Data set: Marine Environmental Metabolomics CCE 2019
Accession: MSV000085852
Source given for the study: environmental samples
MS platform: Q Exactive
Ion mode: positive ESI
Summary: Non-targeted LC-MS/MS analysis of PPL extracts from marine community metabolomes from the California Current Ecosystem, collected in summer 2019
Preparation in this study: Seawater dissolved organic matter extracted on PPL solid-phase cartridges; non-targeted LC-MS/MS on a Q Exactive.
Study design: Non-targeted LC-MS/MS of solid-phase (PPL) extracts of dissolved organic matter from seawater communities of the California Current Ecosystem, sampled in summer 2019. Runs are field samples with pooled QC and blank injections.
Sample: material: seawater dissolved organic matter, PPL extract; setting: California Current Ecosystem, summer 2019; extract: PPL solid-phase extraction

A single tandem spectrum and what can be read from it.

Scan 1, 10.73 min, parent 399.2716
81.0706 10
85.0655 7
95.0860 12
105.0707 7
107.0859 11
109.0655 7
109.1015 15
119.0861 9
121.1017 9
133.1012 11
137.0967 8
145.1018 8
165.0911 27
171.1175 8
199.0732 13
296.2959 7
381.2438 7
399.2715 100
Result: Likely formula C20H40O6 ([M+Na]+, ion C20H40NaO6+). Another ion of the same compound would help confirm this.
Annotated peaks: 399.2715 = C20H40NaO6+ precursor; 171.1175 = C13H15+; 165.0911 = C10H13O2+; 137.0967 = C9H13O+; 121.1017 = C9H13+; 119.0861 = C9H11+; 109.1015 = C8H13+; 109.0655 = C7H9O+; 107.0859 = C8H11+; 105.0707 = C8H9+; 95.0860 = C7H11+; 85.0655 = C5H9O+; 81.0706 = C6H9+
